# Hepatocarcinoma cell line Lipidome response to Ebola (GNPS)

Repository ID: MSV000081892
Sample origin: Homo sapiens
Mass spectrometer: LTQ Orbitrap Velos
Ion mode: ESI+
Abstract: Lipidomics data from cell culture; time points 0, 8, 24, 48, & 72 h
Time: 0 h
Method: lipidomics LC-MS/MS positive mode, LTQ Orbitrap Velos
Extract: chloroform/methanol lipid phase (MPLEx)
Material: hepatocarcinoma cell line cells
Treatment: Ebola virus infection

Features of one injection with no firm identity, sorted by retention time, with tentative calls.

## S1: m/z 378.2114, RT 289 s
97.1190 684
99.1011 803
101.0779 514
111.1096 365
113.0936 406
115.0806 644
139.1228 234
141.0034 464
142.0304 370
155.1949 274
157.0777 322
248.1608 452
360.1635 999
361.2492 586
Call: Low-mass fragments fit 139.1228 C8H15N2+.

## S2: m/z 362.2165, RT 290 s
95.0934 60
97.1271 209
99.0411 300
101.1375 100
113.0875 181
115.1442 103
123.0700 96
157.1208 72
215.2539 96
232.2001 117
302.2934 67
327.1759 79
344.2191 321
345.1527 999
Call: Composition C17H32NO7+; not identified further. This scan alone may not settle the call. Some main peaks are unassigned, so the spectrum may be mixed.

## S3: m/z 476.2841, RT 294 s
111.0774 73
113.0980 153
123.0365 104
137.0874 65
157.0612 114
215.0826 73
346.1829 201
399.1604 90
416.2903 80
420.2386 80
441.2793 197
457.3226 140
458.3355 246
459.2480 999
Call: Ion formula probably C23H42NO9+. This scan alone may not settle the call.

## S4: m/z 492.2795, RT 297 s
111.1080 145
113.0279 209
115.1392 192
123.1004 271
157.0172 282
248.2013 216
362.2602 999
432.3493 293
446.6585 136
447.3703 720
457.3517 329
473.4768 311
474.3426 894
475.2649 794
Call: Ion formula probably C23H42NO10+. This scan alone may not settle the call. Some main peaks are unassigned, so the spectrum may be mixed.

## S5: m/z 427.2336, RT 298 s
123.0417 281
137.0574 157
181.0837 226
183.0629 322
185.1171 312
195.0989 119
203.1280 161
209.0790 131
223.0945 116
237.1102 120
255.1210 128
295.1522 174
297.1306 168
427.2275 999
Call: Unassigned.

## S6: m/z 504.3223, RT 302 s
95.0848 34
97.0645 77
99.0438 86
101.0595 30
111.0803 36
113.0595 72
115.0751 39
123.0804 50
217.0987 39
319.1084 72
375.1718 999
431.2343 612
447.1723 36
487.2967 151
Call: Ion formula probably C29H47NO4P+. Estimated probability 0.59.
Candidates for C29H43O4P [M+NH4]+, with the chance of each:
  CC(C)(C)c1cc2c(c(C(C)(C)C)c1)OP(=O)(O)Oc1c(cc(C(C)(C)C)cc1C(C)(C)C)C2: 0.47
  not listed: 0.53
Peak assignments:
  97.0645: C6H9O+
  123.0804: C8H11O+
  319.1084: C17H20O4P+ (C12H27N lost)
  375.1718: C21H28O4P+ (C8H19N lost)
  431.2343: C25H36O4P+ (C4H11N lost)
  487.2967: C29H44O4P+ (NH3 lost)

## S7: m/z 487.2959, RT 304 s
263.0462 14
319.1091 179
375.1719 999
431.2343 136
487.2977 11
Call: Tentatively CC(C)(C)c1cc2c(c(C(C)(C)C)c1)OP(=O)(O)Oc1c(cc(C(C)(C)C)cc1C(C)(C)C)C2 (C29H43O4P, [M+H]+). Class: Organic phosphoric acids and derivatives. Estimated probability 0.54.
Candidates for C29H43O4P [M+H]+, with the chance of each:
  CC(C)(C)c1cc2c(c(C(C)(C)C)c1)OP(=O)(O)Oc1c(cc(C(C)(C)C)cc1C(C)(C)C)C2: 0.54
  CC(C)(C)c1ccc2c(C(C)(C)C)c1Cc1c(C(C)(C)C)ccc(c1C(C)(C)C)OP(=O)(O)O2: 0.04
  COP1(=O)Oc2c(cc(C(C)(C)C)cc2C(C)(C)C)-c2cc(C(C)(C)C)cc(C(C)(C)C)c2O1: 0.04
  CC(C)(C)c1cc2c(c(C(C)(C)C)c1)Cc1c(cc(C(C)(C)C)cc1C(C)(C)C)OP(=O)(O)O2: 0.04
  not listed: 0.34
Peak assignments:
  319.1091: C17H20O4P+ (C12H24 lost)
  375.1719: C21H28O4P+ (C8H16 lost)
  431.2343: C25H36O4P+ (C4H8 lost)
  487.2977: C29H44O4P+ (precursor)

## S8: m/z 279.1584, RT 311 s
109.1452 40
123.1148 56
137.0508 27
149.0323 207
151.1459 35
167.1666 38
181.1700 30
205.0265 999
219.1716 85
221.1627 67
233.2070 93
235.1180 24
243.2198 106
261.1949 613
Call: Composition C16H23O4+; not identified further. This scan alone may not settle the call. Some main peaks are unassigned, so the spectrum may be mixed.

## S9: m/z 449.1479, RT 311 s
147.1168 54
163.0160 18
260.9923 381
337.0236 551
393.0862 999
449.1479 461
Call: Losses from the precursor: C4H8 to 393.0862. Low-mass fragments fit 147.1168 C11H15+. Tentative formulas, best first: C19H31O8P2+ (score 0.33, explains 100%).

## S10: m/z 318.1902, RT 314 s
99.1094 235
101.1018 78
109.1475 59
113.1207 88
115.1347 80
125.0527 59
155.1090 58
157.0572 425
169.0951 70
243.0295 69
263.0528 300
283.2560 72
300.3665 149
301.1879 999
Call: Composition C15H28NO6+; not identified further. This scan alone may not settle the call.

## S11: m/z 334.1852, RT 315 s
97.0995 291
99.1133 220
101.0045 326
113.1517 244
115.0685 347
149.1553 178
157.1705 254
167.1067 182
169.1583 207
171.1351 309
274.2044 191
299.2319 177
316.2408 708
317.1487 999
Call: Low-mass fragments fit 157.1705 C9H21N2+.

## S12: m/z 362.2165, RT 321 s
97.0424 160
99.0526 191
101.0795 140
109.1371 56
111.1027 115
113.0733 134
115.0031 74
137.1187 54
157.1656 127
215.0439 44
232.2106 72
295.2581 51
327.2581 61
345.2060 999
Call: Composition C17H32NO7+; not identified further. This scan alone may not settle the call. Some main peaks are unassigned, so the spectrum may be mixed.

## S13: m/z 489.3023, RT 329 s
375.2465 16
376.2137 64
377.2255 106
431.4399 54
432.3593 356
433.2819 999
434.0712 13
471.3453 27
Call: Ion formula probably C29H44O4P+. What was isolated is the M+2 isotope of that ion.

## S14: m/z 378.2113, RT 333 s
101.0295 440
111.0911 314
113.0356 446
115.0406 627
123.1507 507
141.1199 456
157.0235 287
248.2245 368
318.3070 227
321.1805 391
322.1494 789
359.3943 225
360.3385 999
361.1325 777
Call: Losses from the precursor: C4H8 to 322.1494. Low-mass fragments fit 111.0911 C6H11N2+.

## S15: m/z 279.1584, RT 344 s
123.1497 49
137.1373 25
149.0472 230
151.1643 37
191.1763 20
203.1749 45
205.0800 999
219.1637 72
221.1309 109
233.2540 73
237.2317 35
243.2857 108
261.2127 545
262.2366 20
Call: Composition C16H23O4+; not identified further. This scan alone may not settle the call. Some main peaks are unassigned, so the spectrum may be mixed.

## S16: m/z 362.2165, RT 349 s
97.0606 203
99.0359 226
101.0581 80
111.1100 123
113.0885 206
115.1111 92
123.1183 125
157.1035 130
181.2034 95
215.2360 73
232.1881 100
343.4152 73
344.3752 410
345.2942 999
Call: Composition C17H32NO7+; not identified further. This scan alone may not settle the call. Some main peaks are unassigned, so the spectrum may be mixed.

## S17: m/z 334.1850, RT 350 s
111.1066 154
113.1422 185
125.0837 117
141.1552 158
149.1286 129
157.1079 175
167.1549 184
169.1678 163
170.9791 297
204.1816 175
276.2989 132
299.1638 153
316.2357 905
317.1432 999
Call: Low-mass fragments fit 157.1079 C6H13N4O+, 149.1286 C6H17N2O2+.

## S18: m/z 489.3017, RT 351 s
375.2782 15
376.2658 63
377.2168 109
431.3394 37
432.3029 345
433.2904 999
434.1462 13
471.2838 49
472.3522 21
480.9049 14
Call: Ion formula probably C29H44O4P+. What was isolated is the M+2 isotope of that ion.

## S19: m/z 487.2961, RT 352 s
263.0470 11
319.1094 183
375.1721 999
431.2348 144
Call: Tentatively CC(C)(C)c1cc2c(c(C(C)(C)C)c1)OP(=O)(O)Oc1c(cc(C(C)(C)C)cc1C(C)(C)C)C2 (C29H43O4P, [M+H]+). Class: Organic phosphoric acids and derivatives. Estimated probability 0.54.
Candidates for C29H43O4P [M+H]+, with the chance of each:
  CC(C)(C)c1cc2c(c(C(C)(C)C)c1)OP(=O)(O)Oc1c(cc(C(C)(C)C)cc1C(C)(C)C)C2: 0.54
  CC(C)(C)c1ccc2c(C(C)(C)C)c1Cc1c(C(C)(C)C)ccc(c1C(C)(C)C)OP(=O)(O)O2: 0.04
  COP1(=O)Oc2c(cc(C(C)(C)C)cc2C(C)(C)C)-c2cc(C(C)(C)C)cc(C(C)(C)C)c2O1: 0.04
  CC(C)(C)c1cc2c(c(C(C)(C)C)c1)Cc1c(cc(C(C)(C)C)cc1C(C)(C)C)OP(=O)(O)O2: 0.04
  not listed: 0.34
Peak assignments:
  319.1094: C17H20O4P+ (C12H24 lost)
  375.1721: C21H28O4P+ (C8H16 lost)
  431.2348: C25H36O4P+ (C4H8 lost)

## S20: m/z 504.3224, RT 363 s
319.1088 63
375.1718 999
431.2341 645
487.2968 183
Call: Ion formula probably C29H47NO4P+. Estimated probability 0.59.
Candidates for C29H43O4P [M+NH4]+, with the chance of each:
  CC(C)(C)c1cc2c(c(C(C)(C)C)c1)OP(=O)(O)Oc1c(cc(C(C)(C)C)cc1C(C)(C)C)C2: 0.47
  not listed: 0.53
Peak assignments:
  319.1088: C17H20O4P+ (C12H27N lost)
  375.1718: C21H28O4P+ (C8H19N lost)
  431.2341: C25H36O4P+ (C4H11N lost)
  487.2968: C29H44O4P+ (NH3 lost)

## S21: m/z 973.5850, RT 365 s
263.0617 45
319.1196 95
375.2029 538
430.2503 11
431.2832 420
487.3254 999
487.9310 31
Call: Ion formula probably C58H87O8P2+. This scan alone may not settle the call. Estimated probability 0.82.
Candidates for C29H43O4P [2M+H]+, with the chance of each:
  CC(C)(C)c1cc2c(c(C(C)(C)C)c1)OP(=O)(O)Oc1c(cc(C(C)(C)C)cc1C(C)(C)C)C2: 0.30
  not listed: 0.70
Peak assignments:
  431.2832: C23H45O3P2+

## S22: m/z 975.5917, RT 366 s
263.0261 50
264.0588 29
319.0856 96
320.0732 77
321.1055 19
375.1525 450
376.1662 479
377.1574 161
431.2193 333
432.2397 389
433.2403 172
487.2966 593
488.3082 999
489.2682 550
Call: Ion formula probably C58H87O8P2+. What was isolated is the M+2 isotope of that ion. Estimated probability 0.73.

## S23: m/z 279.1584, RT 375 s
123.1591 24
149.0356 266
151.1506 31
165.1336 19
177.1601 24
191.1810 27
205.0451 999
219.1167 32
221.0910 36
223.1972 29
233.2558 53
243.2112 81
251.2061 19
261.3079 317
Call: Composition C16H23O4+; not identified further. This scan alone may not settle the call. Some main peaks are unassigned, so the spectrum may be mixed.

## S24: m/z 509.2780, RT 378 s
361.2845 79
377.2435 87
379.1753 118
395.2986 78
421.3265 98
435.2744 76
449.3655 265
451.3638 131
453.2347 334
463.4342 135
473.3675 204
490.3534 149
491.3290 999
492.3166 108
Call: Composition C29H43NaO4P+; not identified further. Another ion of the same compound would help confirm this.

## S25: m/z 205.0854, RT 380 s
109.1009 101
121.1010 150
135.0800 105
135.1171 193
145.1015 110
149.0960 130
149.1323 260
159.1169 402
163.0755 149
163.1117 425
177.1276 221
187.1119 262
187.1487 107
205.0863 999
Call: Ion formula probably C12H13O3+. This scan alone may not settle the call.

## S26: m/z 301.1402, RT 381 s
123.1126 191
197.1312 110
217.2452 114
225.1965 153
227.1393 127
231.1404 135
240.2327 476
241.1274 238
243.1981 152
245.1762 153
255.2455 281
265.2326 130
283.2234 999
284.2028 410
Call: Ion formula probably C16H22NaO4+. This scan alone may not settle the call. Some main peaks are unassigned, so the spectrum may be mixed.

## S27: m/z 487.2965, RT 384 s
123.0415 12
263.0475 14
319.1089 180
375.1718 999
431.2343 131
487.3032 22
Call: Tentatively CC(C)(C)c1cc2c(c(C(C)(C)C)c1)OP(=O)(O)Oc1c(cc(C(C)(C)C)cc1C(C)(C)C)C2 (C29H43O4P, [M+H]+). Class: Organic phosphoric acids and derivatives. Estimated probability 0.54.
Candidates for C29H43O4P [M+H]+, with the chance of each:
  CC(C)(C)c1cc2c(c(C(C)(C)C)c1)OP(=O)(O)Oc1c(cc(C(C)(C)C)cc1C(C)(C)C)C2: 0.54
  CC(C)(C)c1ccc2c(C(C)(C)C)c1Cc1c(C(C)(C)C)ccc(c1C(C)(C)C)OP(=O)(O)O2: 0.04
  COP1(=O)Oc2c(cc(C(C)(C)C)cc2C(C)(C)C)-c2cc(C(C)(C)C)cc(C(C)(C)C)c2O1: 0.04
  CC(C)(C)c1cc2c(c(C(C)(C)C)c1)Cc1c(cc(C(C)(C)C)cc1C(C)(C)C)OP(=O)(O)O2: 0.04
  not listed: 0.34
Peak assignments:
  319.1089: C17H20O4P+ (C12H24 lost)
  375.1718: C21H28O4P+ (C8H16 lost)
  431.2343: C25H36O4P+ (C4H8 lost)

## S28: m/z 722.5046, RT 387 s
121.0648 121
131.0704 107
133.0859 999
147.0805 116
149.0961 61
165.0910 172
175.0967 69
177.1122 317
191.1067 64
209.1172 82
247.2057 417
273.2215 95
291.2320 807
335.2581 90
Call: [M+NH4]+ of C37H68O12; a weak lead is CCCCCCCCCc1ccc(OCCOCCOCCOCCOCCOCCOCCOCCOCCOCCOCCO)cc1 or something close to it. Class: Phenol ethers. Estimated probability 0.53.
Candidates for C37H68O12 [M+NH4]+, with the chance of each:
  CCCCCCCCCc1ccc(OCCOCCOCCOCCOCCOCCOCCOCCOCCOCCOCCO)cc1: 0.39
  CCCCCCC(C)(C)c1ccc(OCCOCCOCCOCCOCCOCCOCCOCCOCCOCCOCCO)cc1: 0.05
  CCC(C)CCC(CC)c1ccc(OCCOCCOCCOCCOCCOCCOCCOCCOCCOCCOCCO)cc1: 0.05
  CCCCCC(C)(CC)c1ccc(OCCOCCOCCOCCOCCOCCOCCOCCOCCOCCOCCO)cc1: 0.04
  not listed: 0.47
Peak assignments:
  121.0648: C8H9O+
  131.0704: C6H11O3+
  133.0859: C6H13O3+
  147.0805: C10H11O+
  149.0961: C10H13O+
  165.0910: C10H13O2+
  175.0967: C8H15O4+
  177.1122: C8H17O4+
  191.1067: C12H15O2+
  209.1172: C12H17O3+
  247.2057: C17H27O+
  273.2215: C19H29O+
  291.2320: C19H31O2+
  335.2581: C21H35O3+

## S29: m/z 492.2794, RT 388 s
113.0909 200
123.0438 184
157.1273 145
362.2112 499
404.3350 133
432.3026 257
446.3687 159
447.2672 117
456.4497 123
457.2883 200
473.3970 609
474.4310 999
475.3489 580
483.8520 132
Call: Ion formula probably C23H42NO10+. This scan alone may not settle the call. Some main peaks are unassigned, so the spectrum may be mixed.
